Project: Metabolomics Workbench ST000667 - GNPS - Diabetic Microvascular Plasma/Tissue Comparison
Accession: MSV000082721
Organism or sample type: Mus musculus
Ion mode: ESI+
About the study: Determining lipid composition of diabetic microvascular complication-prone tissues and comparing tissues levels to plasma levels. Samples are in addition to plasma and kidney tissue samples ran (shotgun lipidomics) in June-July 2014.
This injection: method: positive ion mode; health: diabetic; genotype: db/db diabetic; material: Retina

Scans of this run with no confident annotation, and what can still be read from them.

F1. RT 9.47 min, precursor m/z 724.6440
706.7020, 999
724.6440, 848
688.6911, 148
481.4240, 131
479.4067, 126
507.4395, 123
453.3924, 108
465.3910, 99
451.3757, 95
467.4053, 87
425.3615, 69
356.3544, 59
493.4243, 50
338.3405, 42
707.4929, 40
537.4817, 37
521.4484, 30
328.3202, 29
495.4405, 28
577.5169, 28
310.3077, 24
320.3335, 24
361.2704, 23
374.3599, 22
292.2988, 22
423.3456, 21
Ion formula C44H86NO6+; adduct and structure open.

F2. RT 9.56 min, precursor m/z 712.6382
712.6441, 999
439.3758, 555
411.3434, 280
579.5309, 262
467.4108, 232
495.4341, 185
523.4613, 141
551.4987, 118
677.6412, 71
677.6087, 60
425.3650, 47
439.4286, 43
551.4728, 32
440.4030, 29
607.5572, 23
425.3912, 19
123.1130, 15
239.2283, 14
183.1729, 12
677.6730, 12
Tentative composition C43H86NO6+. A better scan would help confirm this.

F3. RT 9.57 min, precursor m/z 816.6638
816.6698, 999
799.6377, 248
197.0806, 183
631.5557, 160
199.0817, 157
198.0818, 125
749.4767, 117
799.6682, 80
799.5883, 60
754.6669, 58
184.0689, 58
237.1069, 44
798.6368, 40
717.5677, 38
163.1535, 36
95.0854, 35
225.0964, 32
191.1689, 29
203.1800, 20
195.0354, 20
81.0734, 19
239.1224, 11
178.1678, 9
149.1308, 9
Mass differences fit NH3 to 799.6377. Small ions: 95.0854 C7H11+. No confident formula. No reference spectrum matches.

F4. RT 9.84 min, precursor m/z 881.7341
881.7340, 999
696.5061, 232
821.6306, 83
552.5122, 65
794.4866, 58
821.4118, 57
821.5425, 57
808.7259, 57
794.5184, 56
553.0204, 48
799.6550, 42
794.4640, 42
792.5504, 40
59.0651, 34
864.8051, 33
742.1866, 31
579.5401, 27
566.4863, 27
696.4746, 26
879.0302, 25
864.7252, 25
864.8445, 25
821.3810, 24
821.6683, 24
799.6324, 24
Tentative composition C56H98NO6+. The selected precursor is its M+1 isotope peak.

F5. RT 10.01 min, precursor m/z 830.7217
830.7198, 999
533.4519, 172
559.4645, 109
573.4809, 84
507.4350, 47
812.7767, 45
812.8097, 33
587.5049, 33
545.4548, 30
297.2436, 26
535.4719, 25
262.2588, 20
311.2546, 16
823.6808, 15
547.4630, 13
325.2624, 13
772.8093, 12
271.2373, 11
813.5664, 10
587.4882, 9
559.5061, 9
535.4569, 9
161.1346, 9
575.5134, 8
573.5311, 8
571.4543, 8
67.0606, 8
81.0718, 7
Ion formula C52H96NO6+; adduct and structure open.

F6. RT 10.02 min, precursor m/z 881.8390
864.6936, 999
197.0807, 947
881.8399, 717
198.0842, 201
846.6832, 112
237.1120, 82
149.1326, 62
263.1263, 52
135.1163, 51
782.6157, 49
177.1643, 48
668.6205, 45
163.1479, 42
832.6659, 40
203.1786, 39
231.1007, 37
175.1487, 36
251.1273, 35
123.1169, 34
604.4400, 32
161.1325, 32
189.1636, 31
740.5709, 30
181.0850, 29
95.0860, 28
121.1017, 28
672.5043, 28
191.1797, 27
Small ions: 149.1326 C11H17+, 135.1163 C10H15+. No confident formula. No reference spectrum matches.

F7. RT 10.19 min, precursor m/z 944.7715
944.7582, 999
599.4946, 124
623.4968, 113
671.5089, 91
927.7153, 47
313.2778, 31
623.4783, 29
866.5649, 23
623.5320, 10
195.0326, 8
Ion formula C61H102NO6+; adduct and structure open. A better scan would help confirm this. (p = 0.91)

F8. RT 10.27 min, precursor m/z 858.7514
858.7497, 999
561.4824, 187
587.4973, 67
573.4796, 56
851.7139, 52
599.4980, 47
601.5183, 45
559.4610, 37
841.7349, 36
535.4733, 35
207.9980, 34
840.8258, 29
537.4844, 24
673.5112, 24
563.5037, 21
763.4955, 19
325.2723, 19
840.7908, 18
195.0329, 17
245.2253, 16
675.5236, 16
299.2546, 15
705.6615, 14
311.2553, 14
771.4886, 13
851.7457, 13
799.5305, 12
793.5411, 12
Ion formula C54H100NO6+; adduct and structure open.

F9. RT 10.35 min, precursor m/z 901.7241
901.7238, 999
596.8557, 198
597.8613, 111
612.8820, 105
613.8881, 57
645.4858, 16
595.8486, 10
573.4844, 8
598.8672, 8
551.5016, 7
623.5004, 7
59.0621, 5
Ion formula C57H98NaO6+; adduct and structure open. Another ion of the same compound would help confirm this.

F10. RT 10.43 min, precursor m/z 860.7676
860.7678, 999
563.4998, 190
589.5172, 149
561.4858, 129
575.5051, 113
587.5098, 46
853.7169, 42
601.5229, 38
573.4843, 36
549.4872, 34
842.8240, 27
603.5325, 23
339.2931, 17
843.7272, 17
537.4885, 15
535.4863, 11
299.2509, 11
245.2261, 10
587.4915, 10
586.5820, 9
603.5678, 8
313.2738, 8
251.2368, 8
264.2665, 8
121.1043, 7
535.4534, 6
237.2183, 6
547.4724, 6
Ion formula C54H102NO6+; adduct and structure open. Class: Glycerolipids. (p = 1.00)

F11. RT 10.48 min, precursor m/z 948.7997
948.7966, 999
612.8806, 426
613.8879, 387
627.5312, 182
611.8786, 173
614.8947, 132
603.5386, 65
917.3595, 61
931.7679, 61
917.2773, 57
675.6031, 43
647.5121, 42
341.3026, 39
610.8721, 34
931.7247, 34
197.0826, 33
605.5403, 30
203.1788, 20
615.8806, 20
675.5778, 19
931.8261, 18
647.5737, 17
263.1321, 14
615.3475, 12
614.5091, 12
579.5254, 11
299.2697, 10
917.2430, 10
Ion formula C61H106NO6+; adduct and structure open. A better scan would help confirm this.

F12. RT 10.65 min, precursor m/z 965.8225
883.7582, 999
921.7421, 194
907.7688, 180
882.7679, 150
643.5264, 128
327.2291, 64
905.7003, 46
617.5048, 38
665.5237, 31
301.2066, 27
Tentative composition C61H109N2O6+. Another ion of the same compound would help confirm this. (p = 0.72)

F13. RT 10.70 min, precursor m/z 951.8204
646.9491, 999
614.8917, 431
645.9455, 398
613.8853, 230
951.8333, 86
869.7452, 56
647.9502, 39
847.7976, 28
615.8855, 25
Tentative composition C61H108NO6+. The selected precursor is its M+1 isotope peak.

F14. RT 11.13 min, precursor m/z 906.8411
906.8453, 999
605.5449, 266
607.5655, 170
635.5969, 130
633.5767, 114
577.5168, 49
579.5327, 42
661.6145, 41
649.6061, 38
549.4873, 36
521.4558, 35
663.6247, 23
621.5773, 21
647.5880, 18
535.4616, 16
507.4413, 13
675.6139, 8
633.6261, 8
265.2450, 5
Ion formula C57H112NO6+; adduct and structure open. (p = 1.00)

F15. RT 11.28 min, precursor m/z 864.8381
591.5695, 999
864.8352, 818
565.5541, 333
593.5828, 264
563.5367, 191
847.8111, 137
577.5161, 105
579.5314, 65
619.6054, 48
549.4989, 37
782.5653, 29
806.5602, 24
Tentative composition C55H110NO5+.

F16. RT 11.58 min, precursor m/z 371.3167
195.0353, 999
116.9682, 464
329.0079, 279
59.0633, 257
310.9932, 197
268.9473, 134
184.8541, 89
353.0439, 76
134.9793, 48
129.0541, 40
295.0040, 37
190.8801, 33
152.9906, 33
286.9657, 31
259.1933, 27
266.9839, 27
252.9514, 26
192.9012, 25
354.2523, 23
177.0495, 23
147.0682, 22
Tentative composition C22H43O4+. The call may need more than this one scan. Much of the strong signal is not assigned to this ion.

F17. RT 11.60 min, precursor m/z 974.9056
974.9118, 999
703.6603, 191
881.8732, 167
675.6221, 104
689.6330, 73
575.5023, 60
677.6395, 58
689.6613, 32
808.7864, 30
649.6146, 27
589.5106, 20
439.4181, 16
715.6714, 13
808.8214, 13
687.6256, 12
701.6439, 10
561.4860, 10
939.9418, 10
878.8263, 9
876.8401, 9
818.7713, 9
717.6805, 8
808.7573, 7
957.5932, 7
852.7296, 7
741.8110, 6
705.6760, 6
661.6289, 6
Tentative composition C62H120NO6+. (p = 0.83)

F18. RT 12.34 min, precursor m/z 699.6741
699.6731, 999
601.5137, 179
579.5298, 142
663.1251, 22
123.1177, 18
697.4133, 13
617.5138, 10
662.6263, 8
Reads as inorganic or metal-containing ion. (p = 0.80)

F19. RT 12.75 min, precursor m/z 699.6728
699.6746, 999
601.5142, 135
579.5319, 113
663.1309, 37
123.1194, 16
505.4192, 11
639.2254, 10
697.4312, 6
Reads as inorganic or metal-containing ion. (p = 0.80)
